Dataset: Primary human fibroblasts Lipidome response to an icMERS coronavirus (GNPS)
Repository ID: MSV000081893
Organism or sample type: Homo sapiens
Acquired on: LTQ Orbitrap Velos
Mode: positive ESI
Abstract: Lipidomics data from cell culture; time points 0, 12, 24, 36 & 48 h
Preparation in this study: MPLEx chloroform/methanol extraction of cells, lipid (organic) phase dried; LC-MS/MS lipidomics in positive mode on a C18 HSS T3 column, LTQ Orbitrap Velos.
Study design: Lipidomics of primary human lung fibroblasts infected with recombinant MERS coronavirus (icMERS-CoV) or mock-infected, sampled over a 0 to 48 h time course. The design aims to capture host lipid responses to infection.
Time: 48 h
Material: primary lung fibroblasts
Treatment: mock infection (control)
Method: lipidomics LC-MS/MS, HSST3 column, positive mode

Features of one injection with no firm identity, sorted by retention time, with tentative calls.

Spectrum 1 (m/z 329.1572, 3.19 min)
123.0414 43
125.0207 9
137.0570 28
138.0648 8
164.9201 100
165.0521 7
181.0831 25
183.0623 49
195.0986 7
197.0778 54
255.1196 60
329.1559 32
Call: Ion C14H26NaO7+, likely [M+Na]+ of C14H26O7; structure open.
Peaks:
  123.0414 = C5H8NaO2+
  125.0207 = C4H6NaO3+
  137.0570 = C6H10NaO2+
  165.0521 = C7H10NaO3+
  181.0831 = C8H14NaO3+
  183.0623 = C7H12NaO4+
  195.0986 = C9H16NaO3+
  197.0778 = C8H14NaO4+
  255.1196 = C11H20NaO5+ loss of C3H6O2
  329.1559 = C14H26NaO7+ precursor

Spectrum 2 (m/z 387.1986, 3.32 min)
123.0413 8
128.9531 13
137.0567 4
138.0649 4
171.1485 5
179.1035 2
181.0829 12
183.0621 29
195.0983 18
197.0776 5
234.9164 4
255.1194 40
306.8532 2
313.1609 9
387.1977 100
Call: Ion C17H32NaO8+, likely [M+Na]+ of C17H32O8; structure open.
Peaks:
  123.0413 = C5H8NaO2+
  137.0567 = C6H10NaO2+
  179.1035 = C9H16NaO2+
  181.0829 = C8H14NaO3+
  183.0621 = C7H12NaO4+
  195.0983 = C9H16NaO3+
  197.0776 = C8H14NaO4+
  255.1194 = C11H20NaO5+
  313.1609 = C14H26NaO6+ loss of C3H6O2
  387.1977 = C17H32NaO8+ precursor

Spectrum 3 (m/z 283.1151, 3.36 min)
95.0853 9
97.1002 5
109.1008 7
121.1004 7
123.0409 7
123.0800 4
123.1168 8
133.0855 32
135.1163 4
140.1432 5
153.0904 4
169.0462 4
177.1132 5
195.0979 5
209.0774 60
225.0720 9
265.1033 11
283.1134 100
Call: Ion C12H20NaO6+, likely [M+Na]+ of C12H20O6; structure open.
Structure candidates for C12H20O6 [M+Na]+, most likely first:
  1,2,3-tripropanoylglycerol, CCC(=O)OCC(COC(=O)CC)OC(=O)CC 4%
  CC1(C)OCC(C2OC3OC(C)(C)OC3C2O)O1 4%
  CC1(C)OCC(C2OC(O)C3OC(C)(C)OC32)O1 3%
  something else 89%
Peaks:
  95.0853 = C7H11+
  97.1002 = C7H13+
  109.1008 = C8H13+
  121.1004 = C9H13+
  123.0409 = C5H8NaO2+
  123.0800 = C8H11O+
  123.1168 = C9H15+
  133.0855 = C6H13O3+
  135.1163 = C10H15+
  153.0904 = C9H13O2+
  169.0462 = C6H10NaO4+
  177.1132 = C8H17O4+
  195.0979 = C9H16NaO3+ loss of C3H4O3
  209.0774 = C9H14NaO4+ loss of C3H6O2
  225.0720 = C9H14NaO5+ loss of C3H6O
  265.1033 = C12H18NaO5+ loss of H2O
  283.1134 = C12H20NaO6+ precursor

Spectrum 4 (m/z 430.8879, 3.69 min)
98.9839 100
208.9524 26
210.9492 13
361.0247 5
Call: Reads as inorganic or metal-containing ion.

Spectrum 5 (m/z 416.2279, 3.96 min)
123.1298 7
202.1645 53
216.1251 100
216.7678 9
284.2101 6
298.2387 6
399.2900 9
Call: The ion is C20H34NO8+. This scan alone may not settle the call.

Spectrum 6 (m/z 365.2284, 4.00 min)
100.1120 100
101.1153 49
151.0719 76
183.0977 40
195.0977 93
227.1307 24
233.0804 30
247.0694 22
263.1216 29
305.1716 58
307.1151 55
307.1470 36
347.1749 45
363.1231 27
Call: Low-mass fragments fit 100.1120 C6H14N+. Candidate ion formulas, none certain: C16H33N2O7+ 0.10. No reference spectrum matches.

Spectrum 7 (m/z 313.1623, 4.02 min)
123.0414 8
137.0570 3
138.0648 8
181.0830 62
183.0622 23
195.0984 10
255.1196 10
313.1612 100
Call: Ion C14H26NaO6+, likely [M+Na]+ of C14H26O6; structure open.
Peaks:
  123.0414 = C5H8NaO2+
  137.0570 = C6H10NaO2+
  181.0830 = C8H14NaO3+
  183.0622 = C7H12NaO4+
  195.0984 = C9H16NaO3+
  255.1196 = C11H20NaO5+ loss of C3H6O
  313.1612 = C14H26NaO6+ precursor

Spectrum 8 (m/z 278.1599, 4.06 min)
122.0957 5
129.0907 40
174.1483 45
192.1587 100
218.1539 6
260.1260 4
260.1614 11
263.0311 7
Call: Precursor loses C3H2O3 to 192.1587. Candidate ion formulas, none certain: C12H24NO6+ 0.24. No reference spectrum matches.

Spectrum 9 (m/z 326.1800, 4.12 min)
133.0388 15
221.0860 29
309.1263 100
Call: The ion is C13H28NO8+. This scan alone may not settle the call. Some main peaks are unassigned, so the spectrum may be mixed.

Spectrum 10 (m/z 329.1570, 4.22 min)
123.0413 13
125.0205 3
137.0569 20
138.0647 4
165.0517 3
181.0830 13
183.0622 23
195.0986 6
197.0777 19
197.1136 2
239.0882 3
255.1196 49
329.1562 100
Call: Candidate ion formulas, none certain: C14H26NaO7+ 0.11. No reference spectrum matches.

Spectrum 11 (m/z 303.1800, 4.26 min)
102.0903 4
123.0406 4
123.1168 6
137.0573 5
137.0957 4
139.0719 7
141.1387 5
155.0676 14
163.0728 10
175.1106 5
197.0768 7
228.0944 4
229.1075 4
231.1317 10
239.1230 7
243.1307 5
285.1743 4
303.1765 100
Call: Precursor loses C6H12O6 to 123.1168. Low-mass fragments fit 141.1387 C8H17N2+, 123.1168 C9H15+. Formula: undetermined. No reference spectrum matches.

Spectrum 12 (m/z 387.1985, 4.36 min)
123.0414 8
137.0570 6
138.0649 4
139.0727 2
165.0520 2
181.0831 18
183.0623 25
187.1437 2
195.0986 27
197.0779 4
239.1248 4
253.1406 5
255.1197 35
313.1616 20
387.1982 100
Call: Ion C17H32NaO8+, likely [M+Na]+ of C17H32O8; structure open.
Peaks:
  123.0414 = C5H8NaO2+
  137.0570 = C6H10NaO2+
  139.0727 = C6H12NaO2+
  165.0520 = C7H10NaO3+
  181.0831 = C8H14NaO3+
  183.0623 = C7H12NaO4+
  195.0986 = C9H16NaO3+
  197.0779 = C8H14NaO4+
  239.1248 = C11H20NaO4+
  253.1406 = C12H22NaO4+
  255.1197 = C11H20NaO5+
  387.1982 = C17H32NaO8+ precursor

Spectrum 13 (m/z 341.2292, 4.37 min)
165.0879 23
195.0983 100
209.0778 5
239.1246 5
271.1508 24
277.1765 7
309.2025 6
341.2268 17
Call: Formula: undetermined. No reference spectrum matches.

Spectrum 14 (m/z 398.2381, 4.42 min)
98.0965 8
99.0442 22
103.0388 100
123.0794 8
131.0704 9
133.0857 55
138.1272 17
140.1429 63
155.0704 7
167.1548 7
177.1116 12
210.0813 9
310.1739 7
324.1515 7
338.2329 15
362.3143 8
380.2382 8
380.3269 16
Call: Tentative composition C17H36NO9+. Another ion of the same compound would help confirm this.
Peaks:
  99.0442 = C5H7O2+
  103.0388 = C4H7O3+
  123.0794 = C8H11O+
  131.0704 = C6H11O3+
  133.0857 = C6H13O3+
  155.0704 = C8H11O3+
  177.1116 = C8H17O4+

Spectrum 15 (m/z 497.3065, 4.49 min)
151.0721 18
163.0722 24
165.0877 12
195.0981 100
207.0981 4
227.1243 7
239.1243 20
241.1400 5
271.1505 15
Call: Candidate ion formulas, none certain: C25H46NaO8+ 0.15. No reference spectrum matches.

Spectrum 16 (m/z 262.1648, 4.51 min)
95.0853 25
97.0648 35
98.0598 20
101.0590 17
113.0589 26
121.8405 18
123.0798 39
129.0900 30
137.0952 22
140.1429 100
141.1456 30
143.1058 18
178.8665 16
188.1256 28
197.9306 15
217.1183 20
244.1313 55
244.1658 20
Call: Low-mass fragments fit 140.1429 C9H18N+, 95.0853 C7H11+. Candidate ion formulas, none certain: C12H24NO5+ 0.37. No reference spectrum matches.

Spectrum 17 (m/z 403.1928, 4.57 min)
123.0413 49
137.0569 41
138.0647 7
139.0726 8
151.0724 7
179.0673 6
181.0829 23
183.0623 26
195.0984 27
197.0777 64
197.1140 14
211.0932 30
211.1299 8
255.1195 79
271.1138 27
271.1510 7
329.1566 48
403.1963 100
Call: Ion C17H32NaO9+, likely [M+Na]+ of C17H32O9; structure open.
Peaks:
  123.0413 = C5H8NaO2+
  137.0569 = C6H10NaO2+
  139.0726 = C6H12NaO2+
  151.0724 = C7H12NaO2+
  179.0673 = C8H12NaO3+
  181.0829 = C8H14NaO3+
  183.0623 = C7H12NaO4+
  195.0984 = C9H16NaO3+
  197.0777 = C8H14NaO4+
  197.1140 = C9H18NaO3+
  211.0932 = C9H16NaO4+
  211.1299 = C10H20NaO3+
  255.1195 = C11H20NaO5+
  271.1138 = C11H20NaO6+
  271.1510 = C12H24NaO5+
  403.1963 = C17H32NaO9+ precursor

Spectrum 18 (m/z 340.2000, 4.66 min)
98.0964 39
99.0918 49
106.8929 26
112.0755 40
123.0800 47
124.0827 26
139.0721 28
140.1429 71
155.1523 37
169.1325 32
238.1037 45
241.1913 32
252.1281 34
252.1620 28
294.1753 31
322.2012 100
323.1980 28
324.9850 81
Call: Low-mass fragments fit 140.1429 C9H18N+, 99.0918 C5H11N2+, 98.0964 C6H12N+. Formula: undetermined. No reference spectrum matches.

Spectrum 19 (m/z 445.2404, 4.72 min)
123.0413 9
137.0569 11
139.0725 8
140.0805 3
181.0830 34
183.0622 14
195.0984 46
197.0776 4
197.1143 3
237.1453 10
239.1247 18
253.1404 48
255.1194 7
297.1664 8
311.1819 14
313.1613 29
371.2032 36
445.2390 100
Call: Tentative composition C20H38NaO9+.
Peaks:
  123.0413 = C5H8NaO2+
  137.0569 = C6H10NaO2+
  139.0725 = C6H12NaO2+
  181.0830 = C8H14NaO3+
  183.0622 = C7H12NaO4+
  195.0984 = C9H16NaO3+
  197.0776 = C8H14NaO4+
  197.1143 = C9H18NaO3+
  237.1453 = C12H22NaO3+
  239.1247 = C11H20NaO4+
  253.1404 = C12H22NaO4+
  255.1194 = C11H20NaO5+
  297.1664 = C14H26NaO5+
  313.1613 = C14H26NaO6+
  445.2390 = C20H38NaO9+ precursor

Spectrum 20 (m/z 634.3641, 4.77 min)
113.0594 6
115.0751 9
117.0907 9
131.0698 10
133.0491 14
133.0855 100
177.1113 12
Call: Ion C27H56NO15+, likely [M+NH4]+ of C27H52O15; structure open.
Structure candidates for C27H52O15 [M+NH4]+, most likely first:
  C=COCCOCCOCCOCCOCCOCCOCCOCCOCCOCCOCCOCCOC(=O)O (in silico) 9%
  CC(=O)OCCOCCOCCOCCOCCOCCOCCOCCOCCOCCOCCOCCC(=O)O 3%
  C=COC(=O)OCCOCCOCCOCCOCCOCCOCCOCCOCCOCCOCCOCCO (in silico) 3%
  something else 85%
Peaks:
  113.0594 = C6H9O2+
  115.0751 = C6H11O2+
  117.0907 = C6H13O2+
  131.0698 = C6H11O3+
  133.0491 = C5H9O4+
  133.0855 = C6H13O3+
  177.1113 = C8H17O4+

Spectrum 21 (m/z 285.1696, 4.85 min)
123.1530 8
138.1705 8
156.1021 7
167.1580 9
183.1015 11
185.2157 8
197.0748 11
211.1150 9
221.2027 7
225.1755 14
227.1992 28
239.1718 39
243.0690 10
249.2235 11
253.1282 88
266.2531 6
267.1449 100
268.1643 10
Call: Tentative composition C15H25O5+. Another ion of the same compound would help confirm this. Some main peaks are unassigned, so the spectrum may be mixed.

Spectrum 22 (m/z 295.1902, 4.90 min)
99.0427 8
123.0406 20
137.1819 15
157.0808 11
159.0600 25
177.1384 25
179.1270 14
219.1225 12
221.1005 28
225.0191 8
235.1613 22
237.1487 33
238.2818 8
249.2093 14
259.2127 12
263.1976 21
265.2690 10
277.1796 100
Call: Ion C17H27O4+, likely [M+H]+ of C17H26O4; structure open. Some main peaks are unassigned, so the spectrum may be mixed.

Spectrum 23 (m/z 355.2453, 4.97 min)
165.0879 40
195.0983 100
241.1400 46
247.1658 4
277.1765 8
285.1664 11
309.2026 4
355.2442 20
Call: Candidate ion formulas, none certain: C18H36NaO5+ 0.08. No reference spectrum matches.

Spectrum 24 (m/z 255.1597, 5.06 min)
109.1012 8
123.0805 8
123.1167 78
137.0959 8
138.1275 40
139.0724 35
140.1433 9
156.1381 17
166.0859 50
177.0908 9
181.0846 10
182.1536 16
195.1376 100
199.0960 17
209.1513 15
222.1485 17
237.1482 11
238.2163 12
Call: Tentative composition C14H23O4+.
Peaks:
  109.1012 = C8H13+
  123.0805 = C8H11O+
  123.1167 = C9H15+
  137.0959 = C9H13O+
  177.0908 = C11H13O2+ loss of C3H10O2
  181.0846 = C10H13O3+ loss of C4H10O
  195.1376 = C12H19O2+ loss of C2H4O2
  199.0960 = C10H15O4+ loss of C4H8
  237.1482 = C14H21O3+ loss of H2O

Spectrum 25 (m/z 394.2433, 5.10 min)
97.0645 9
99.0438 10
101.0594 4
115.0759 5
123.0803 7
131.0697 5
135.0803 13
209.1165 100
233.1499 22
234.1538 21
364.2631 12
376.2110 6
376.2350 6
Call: Low-mass fragments fit 115.0759 C6H11O2+. Formula: undetermined. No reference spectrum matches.
